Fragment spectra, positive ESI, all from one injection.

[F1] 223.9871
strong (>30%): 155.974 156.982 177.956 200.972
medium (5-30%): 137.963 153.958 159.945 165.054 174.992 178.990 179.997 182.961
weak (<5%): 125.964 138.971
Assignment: Reads as inorganic or metal-containing ion. (p = 0.80). Elutes at 1499 s.

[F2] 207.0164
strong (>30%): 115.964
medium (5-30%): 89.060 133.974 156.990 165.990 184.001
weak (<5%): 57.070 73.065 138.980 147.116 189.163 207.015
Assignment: Reads as inorganic or metal-containing ion. (p = 0.80). Elutes at 1500 s.

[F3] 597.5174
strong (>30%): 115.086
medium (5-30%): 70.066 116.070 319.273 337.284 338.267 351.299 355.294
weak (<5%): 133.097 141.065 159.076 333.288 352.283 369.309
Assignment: Ion C35H69N2O5+, likely [M+H]+ of C35H68N2O5; structure open. (p = 1.00). Elutes at 1498 s.
Assigned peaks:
  369.309: C21H41N2O3+
  355.294: C20H39N2O3+
  351.299: C21H39N2O2+
  338.267: C20H36NO3+
  337.284: C20H37N2O2+
  319.273: C20H35N2O+
  116.070: C5H10NO2+
  115.086: C5H11N2O+
  70.066: C4H8N+
Candidates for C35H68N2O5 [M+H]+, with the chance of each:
  0.10 CCCCCCCCCCCCC(CC(=O)NC(CCCN)C(=O)O)OC(=O)CCCCCCCCCCCC(C)C (in silico)
  0.05 CC(C)CCCCCCCCCCCC(=O)OC(CCCCCCCCCC(C)C)CC(=O)NC(CCCN)C(=O)O (in silico)
  0.03 CCCCCCCCCCCCCCC(=O)OC(CCCCCCC)CCCCCCC(=O)NC(CCCN)C(=O)O
  0.03 5-amino-2-(9-undecanoyloxynonadecanoylamino)pentanoic acid, CCCCCCCCCCC(=O)OC(CCCCCCCCCC)CCCCCCCC(=O)NC(CCCN)C(=O)O
  0.79 none of these

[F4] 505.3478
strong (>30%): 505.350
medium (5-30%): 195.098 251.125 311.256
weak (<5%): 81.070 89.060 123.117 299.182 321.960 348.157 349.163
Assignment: Ion C28H50NaO6+, likely [M+Na]+ of C28H50O6; structure open. (p = 0.80). Elutes at 1516 s.
Assigned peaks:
  505.350: C28H50NaO6+ (precursor)
  349.163: C17H26NaO6+
  311.256: C17H36NaO3+
  299.182: C14H28NaO5+
  251.125: C12H20NaO4+
  195.098: C9H16NaO3+
  123.117: C9H15+
  81.070: C6H9+

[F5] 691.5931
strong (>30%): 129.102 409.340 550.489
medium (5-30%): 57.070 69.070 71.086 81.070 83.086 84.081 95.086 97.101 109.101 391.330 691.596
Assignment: Best ion formula, uncertain: C42H79N2O5+. (p = 0.64). Elutes at 1512 s.
Assigned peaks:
  691.596: C42H79N2O5+ (precursor)
  409.340: C24H45N2O3+
  391.330: C24H43N2O2+
  129.102: C6H13N2O+
  109.101: C8H13+
  97.101: C7H13+
  95.086: C7H11+
  84.081: C5H10N+
  83.086: C6H11+
  81.070: C6H9+
  71.086: C5H11+
  69.070: C5H9+
  57.070: C4H9+

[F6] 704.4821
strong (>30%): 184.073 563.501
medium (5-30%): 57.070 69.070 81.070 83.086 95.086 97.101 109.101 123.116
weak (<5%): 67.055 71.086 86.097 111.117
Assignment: A weak lead: PS 31:0, C37H72NO10P, [M+H-H2O]+. (p = 0.69). Elutes at 1519 s.
Assigned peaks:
  563.501: C36H67O4+
  184.073: C5H15NO4P+
  123.116: C9H15+
  111.117: C8H15+
  109.101: C8H13+
  97.101: C7H13+
  95.086: C7H11+
  86.097: C5H12N+
  83.086: C6H11+
  81.070: C6H9+
  71.086: C5H11+
  69.070: C5H9+
  67.055: C5H7+
  57.070: C4H9+

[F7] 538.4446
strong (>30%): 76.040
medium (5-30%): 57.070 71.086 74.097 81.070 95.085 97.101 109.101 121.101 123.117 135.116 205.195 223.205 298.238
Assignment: Tentatively CCCCCC=CCCCCCCCC(=O)OC(CCCCCCC)CCCCCCC(=O)NCC(=O)O or a related isomer (C32H59NO5, [M+H]+). (p = 0.51). Elutes at 1503 s.
Assigned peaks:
  298.238: C17H32NO3+
  223.205: C15H27O+
  205.195: C15H25+
  135.116: C10H15+
  123.117: C9H15+
  121.101: C9H13+
  109.101: C8H13+
  97.101: C7H13+
  95.085: C7H11+
  81.070: C6H9+
  76.040: C2H6NO2+
  74.097: C4H12N+
  71.086: C5H11+
  57.070: C4H9+

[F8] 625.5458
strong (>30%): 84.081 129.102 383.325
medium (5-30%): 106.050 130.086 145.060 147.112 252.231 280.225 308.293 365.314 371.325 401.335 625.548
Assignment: Tentatively CCCCCCCCCCCCCC(=O)OC(CCCCCCCCC)CCCCCCCC(=O)NC(CCCN)C(=O)O or a related isomer (C37H72N2O5, [M+H]+). (p = 0.51). Elutes at 1515 s.
Assigned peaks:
  625.548: C37H73N2O5+ (precursor)
  401.335: C22H45N2O4+
  383.325: C22H43N2O3+
  371.325: C21H43N2O3+
  365.314: C22H41N2O2+
  252.231: C16H30NO+
  147.112: C6H15N2O2+
  145.060: C5H9N2O3+
  130.086: C6H12NO2+
  129.102: C6H13N2O+
  106.050: C3H8NO3+
  84.081: C5H10N+

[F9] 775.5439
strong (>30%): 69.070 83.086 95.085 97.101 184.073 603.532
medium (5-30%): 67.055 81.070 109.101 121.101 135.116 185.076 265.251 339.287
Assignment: Low-mass fragments fit 121.101 C9H13+, 109.101 C8H13+, 97.101 C7H13+, 95.085 C7H11+, 83.086 C6H11+, 81.070 C6H9+, 69.070 C5H9+, 67.055 C5H7+. Elutes at 1498 s.

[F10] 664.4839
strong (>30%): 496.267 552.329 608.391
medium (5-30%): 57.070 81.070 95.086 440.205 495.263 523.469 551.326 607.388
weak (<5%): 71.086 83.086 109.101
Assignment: Best ion formula, uncertain: C35H67N3NaO7+. This ion alone may not settle the call. Much of the strong signal is not assigned to this ion. Elutes at 1513 s.

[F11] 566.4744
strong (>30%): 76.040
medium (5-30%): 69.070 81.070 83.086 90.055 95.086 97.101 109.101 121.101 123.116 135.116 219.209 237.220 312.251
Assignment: Tentatively CCCCCC=CCCCCCCCC(=O)OC(CCCCCCCC)CCCCCCCC(=O)NCC(=O)O or a related isomer (C34H63NO5, [M+H]+). (p = 0.51). Elutes at 1514 s.
Assigned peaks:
  312.251: C18H34NO3+
  237.220: C16H29O+
  135.116: C10H15+
  123.116: C9H15+
  121.101: C9H13+
  109.101: C8H13+
  97.101: C7H13+
  95.086: C7H11+
  90.055: C3H8NO2+
  83.086: C6H11+
  81.070: C6H9+
  76.040: C2H6NO2+
  69.070: C5H9+
Candidates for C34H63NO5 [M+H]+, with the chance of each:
  0.21 CC(C)CCCCCCCC=CCCC(=O)OC(CCCCCCCCCCCC(C)C)CC(=O)NCC(=O)O
  0.07 CCCCCC=CCCCCCCCC(=O)OC(CCCCCCCC)CCCCCCCC(=O)NCC(=O)O
  0.03 2-[8-[(Z)-hexadec-9-enoyl]oxyhexadecanoylamino]acetic acid, CCCCCCC=CCCCCCCCC(=O)OC(CCCCCCCC)CCCCCCC(=O)NCC(=O)O
  0.69 none of these

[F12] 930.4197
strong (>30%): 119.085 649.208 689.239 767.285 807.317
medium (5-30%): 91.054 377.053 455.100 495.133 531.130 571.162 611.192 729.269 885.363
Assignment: Losses from the precursor: C2H7N to 885.363. Low-mass fragments fit 119.085 C9H11+, 91.054 C7H7+. Elutes at 1497 s.

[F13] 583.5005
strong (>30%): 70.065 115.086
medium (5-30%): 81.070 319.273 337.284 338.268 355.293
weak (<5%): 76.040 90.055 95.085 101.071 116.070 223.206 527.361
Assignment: Ion C34H67N2O5+, likely [M+H]+ of C34H66N2O5; structure open. (p = 0.98). Elutes at 1509 s.
Assigned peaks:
  338.268: C20H36NO3+
  337.284: C20H37N2O2+
  319.273: C20H35N2O+
  223.206: C15H27O+
  115.086: C5H11N2O+
  101.071: C4H9N2O+
  90.055: C3H8NO2+
  81.070: C6H9+
  76.040: C2H6NO2+
  70.065: C4H8N+
Candidates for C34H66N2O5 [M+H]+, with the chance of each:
  0.08 CCCCCCCCCCCCCC(=O)OC(CCCCCCCCCCCC)CC(=O)NC(CCCN)C(=O)O (in silico)
  0.04 5-amino-2-(8-tridecanoyloxyhexadecanoylamino)pentanoic acid, CCCCCCCCCCCCC(=O)OC(CCCCCCCC)CCCCCCC(=O)NC(CCCN)C(=O)O
  0.04 5-amino-2-(9-dodecanoyloxyheptadecanoylamino)pentanoic acid, CCCCCCCCCCCC(=O)OC(CCCCCCCC)CCCCCCCC(=O)NC(CCCN)C(=O)O
  0.84 none of these

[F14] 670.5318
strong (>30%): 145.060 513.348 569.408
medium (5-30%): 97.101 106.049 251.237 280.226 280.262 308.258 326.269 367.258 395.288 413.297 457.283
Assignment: Composition C37H72N3O7+; not identified further. This scan alone may not settle the call. Elutes at 1518 s.

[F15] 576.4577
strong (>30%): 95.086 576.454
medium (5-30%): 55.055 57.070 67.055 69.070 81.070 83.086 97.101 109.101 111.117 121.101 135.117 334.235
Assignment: Low-mass fragments fit 135.117 C10H15+, 121.101 C9H13+, 111.117 C8H15+, 109.101 C8H13+, 97.101 C7H13+, 95.086 C7H11+, 83.086 C6H11+, 81.070 C6H9+, 69.070 C5H9+, 67.055 C5H7+, 57.070 C4H9+, 55.055 C4H7+. Tentative formulas, best first: C35H62NO5+ (score 0.41, explains 88%). Elutes at 1512 s.

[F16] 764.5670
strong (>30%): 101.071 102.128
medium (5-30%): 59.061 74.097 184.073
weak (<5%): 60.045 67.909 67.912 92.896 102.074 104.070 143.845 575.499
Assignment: Low-mass fragments fit 102.128 C6H16N+, 101.071 C4H9N2O+, 74.097 C4H12N+, 59.061 C2H7N2+. Elutes at 1507 s.

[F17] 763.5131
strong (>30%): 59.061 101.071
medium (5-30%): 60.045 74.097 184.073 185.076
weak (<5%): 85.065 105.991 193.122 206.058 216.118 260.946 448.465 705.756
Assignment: Low-mass fragments fit 101.071 C4H9N2O+, 74.097 C4H12N+, 60.045 C2H6NO+, 59.061 C2H7N2+. Elutes at 1498 s.

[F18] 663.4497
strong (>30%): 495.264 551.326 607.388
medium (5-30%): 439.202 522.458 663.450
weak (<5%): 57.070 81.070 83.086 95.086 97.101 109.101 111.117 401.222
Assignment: [M+H]+ of C42H63O4P; probably Tris(2,4-di-tert-butylphenyl)phosphate, CC(C)(C)c1ccc(OP(=O)(Oc2ccc(C(C)(C)C)cc2C(C)(C)C)Oc2ccc(C(C)(C)C)cc2C(C)(C)C)c(C(C)(C)C)c1 or a near isomer. Class: Organic phosphoric acids and derivatives. (p = 0.75). Elutes at 1516 s.
Assigned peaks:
  663.450: C42H64O4P+ (precursor)
  607.388: C38H56O4P+ (loss of C4H8)
  551.326: C34H48O4P+
  495.264: C30H40O4P+
  439.202: C26H32O4P+
Candidates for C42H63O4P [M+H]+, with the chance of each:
  0.38 Tris(2,4-di-tert-butylphenyl)phosphate, CC(C)(C)c1ccc(OP(=O)(Oc2ccc(C(C)(C)C)cc2C(C)(C)C)Oc2ccc(C(C)(C)C)cc2C(C)(C)C)c(C(C)(C)C)c1
  0.62 none of these

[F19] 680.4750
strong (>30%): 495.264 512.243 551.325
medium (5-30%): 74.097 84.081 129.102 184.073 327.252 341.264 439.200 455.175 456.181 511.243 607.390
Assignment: [M+NH4]+ of C42H63O4P; best candidate, uncertain: Tris(2,4-di-tert-butylphenyl)phosphate, CC(C)(C)c1ccc(OP(=O)(Oc2ccc(C(C)(C)C)cc2C(C)(C)C)Oc2ccc(C(C)(C)C)cc2C(C)(C)C)c(C(C)(C)C)c1. (p = 0.53). Elutes at 1499 s.
Assigned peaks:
  607.390: C38H56O4P+ (loss of C4H11N)
  551.325: C34H48O4P+
  495.264: C30H40O4P+
  184.073: C5H15NO4P+
Candidates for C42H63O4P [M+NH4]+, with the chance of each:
  0.53 Tris(2,4-di-tert-butylphenyl)phosphate, CC(C)(C)c1ccc(OP(=O)(Oc2ccc(C(C)(C)C)cc2C(C)(C)C)Oc2ccc(C(C)(C)C)cc2C(C)(C)C)c(C(C)(C)C)c1
  0.47 none of these

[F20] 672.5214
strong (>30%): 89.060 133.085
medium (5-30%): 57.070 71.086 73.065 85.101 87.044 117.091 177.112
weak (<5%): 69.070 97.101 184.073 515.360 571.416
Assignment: Tentatively CCCCCCCCCCCCCCOCCOCCOCCOCCOCCOCCOCCOCCOCCOCCO or a related isomer (C34H70O11, [M+NH4]+). (p = 0.53). Elutes at 1501 s.
Assigned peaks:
  177.112: C8H17O4+
  133.085: C6H13O3+
  117.091: C6H13O2+
  89.060: C4H9O2+
  87.044: C4H7O2+
  85.101: C6H13+
  73.065: C4H9O+
  71.086: C5H11+
  57.070: C4H9+
Candidates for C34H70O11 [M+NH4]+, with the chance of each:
  0.36 CCCCCCCCCCCCCCOCCOCCOCCOCCOCCOCCOCCOCCOCCOCCO
  0.64 none of these

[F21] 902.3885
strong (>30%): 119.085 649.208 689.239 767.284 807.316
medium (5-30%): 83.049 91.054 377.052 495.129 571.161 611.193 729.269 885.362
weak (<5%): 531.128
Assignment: Best ion formula, uncertain: C53H62NO8P2+. This ion alone may not settle the call. Elutes at 1498 s.

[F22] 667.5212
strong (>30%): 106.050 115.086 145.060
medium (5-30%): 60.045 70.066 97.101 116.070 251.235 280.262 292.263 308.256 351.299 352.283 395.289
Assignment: Ion C38H71N2O7+, likely [M+H]+ of C38H70N2O7; structure open. Class: Carboxylic acids and derivatives. (p = 1.00). Elutes at 1514 s.
Assigned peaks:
  395.289: C22H39N2O4+
  352.283: C21H38NO3+
  351.299: C21H39N2O2+
  292.263: C19H34NO+
  145.060: C5H9N2O3+
  116.070: C5H10NO2+
  115.086: C5H11N2O+
  106.050: C3H8NO3+
  97.101: C7H13+
  70.066: C4H8N+
  60.045: C2H6NO+
Candidates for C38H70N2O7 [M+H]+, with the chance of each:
  0.15 CCCCCCC=CCCCCCCCC(=O)OC(CCCCCCCC)CCCCCCCC(=O)NCC(=O)NC(CO)C(=O)O
  0.85 none of these

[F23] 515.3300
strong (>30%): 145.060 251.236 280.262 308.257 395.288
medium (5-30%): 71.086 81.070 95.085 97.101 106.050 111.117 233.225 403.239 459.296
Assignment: Ion C26H47N2O8+, likely [M+H]+ of C26H46N2O8; structure open. (p = 0.80). Elutes at 1514 s.
Assigned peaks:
  308.257: C19H34NO2+
  251.236: C17H31O+
  233.225: C17H29+
  145.060: C5H9N2O3+
  111.117: C8H15+
  106.050: C3H8NO3+
  97.101: C7H13+
  95.085: C7H11+
  81.070: C6H9+
  71.086: C5H11+

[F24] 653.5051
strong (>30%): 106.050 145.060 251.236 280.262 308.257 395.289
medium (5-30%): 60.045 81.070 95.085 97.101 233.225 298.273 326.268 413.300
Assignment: Tentatively CCCCCC=CCCCCCCCC(=O)OC(CCCCCCCC)CCCCCCCC(=O)NCC(=O)NC(CO)C(=O)O or a related isomer (C37H68N2O7, [M+H]+). Class: Carboxylic acids and derivatives. (p = 0.53). Elutes at 1506 s.
Assigned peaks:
  413.300: C22H41N2O5+
  395.289: C22H39N2O4+
  326.268: C19H36NO3+
  308.257: C19H34NO2+
  298.273: C18H36NO2+
  280.262: C18H34NO+
  251.236: C17H31O+
  233.225: C17H29+
  145.060: C5H9N2O3+
  106.050: C3H8NO3+
  97.101: C7H13+
  95.085: C7H11+
  81.070: C6H9+
  60.045: C2H6NO+
Candidates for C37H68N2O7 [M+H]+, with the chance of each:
  0.30 CC(C)CCCCCCCC=CCCC(=O)OC(CCCCCCCCCCCC(C)C)CC(=O)NCC(=O)NC(CO)C(=O)O
  0.08 CCCCCC=CCCCCCCCC(=O)OC(CCCCCCCC)CCCCCCCC(=O)NCC(=O)NC(CO)C(=O)O
  0.62 none of these

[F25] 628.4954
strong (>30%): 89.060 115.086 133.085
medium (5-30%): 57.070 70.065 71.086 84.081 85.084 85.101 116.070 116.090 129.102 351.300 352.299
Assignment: Composition C32H70NO10+; not identified further. (p = 0.96). Elutes at 1509 s.
Assigned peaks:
  133.085: C6H13O3+
  89.060: C4H9O2+
  85.101: C6H13+
  71.086: C5H11+
  57.070: C4H9+

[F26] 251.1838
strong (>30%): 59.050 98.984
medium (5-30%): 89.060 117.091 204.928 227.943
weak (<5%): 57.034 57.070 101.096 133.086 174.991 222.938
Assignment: Composition C12H27O5+; not identified further. Much of the strong signal is not assigned to this ion. Elutes at 1507 s.

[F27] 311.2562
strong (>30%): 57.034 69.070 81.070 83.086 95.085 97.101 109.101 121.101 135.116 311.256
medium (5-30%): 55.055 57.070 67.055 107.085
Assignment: A weak lead: MG 16:1, C19H36O4, [M+H-H2O]+. (p = 0.53). Elutes at 1508 s.
Assigned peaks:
  311.256: C19H35O3+ (precursor)
  135.116: C10H15+
  121.101: C9H13+
  109.101: C8H13+
  107.085: C8H11+
  97.101: C7H13+
  95.085: C7H11+
  83.086: C6H11+
  81.070: C6H9+
  69.070: C5H9+
  67.055: C5H7+
  57.070: C4H9+
  57.034: C3H5O+
  55.055: C4H7+

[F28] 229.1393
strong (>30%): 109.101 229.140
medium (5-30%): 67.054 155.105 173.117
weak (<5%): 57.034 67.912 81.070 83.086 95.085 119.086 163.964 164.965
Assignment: Unassigned. Elutes at 1510 s.

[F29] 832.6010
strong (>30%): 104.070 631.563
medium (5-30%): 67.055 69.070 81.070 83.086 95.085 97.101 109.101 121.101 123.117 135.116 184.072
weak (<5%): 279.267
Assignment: Low-mass fragments fit 135.116 C10H15+, 123.117 C9H15+, 121.101 C9H13+, 109.101 C8H13+, 104.070 C4H10NO2+, 97.101 C7H13+, 95.085 C7H11+, 83.086 C6H11+, 81.070 C6H9+, 69.070 C5H9+, 67.055 C5H7+. Elutes at 1516 s.

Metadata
Sample origin: Maribacter dokdonensis
Mass spectrometer: Q Exactive Plus
Preparation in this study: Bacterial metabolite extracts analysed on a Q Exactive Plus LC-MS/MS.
Setting: Wadden Sea isolate
Material: bacterial metabolite extract
Dataset: microbeMASST submission MPI Bremen
Repository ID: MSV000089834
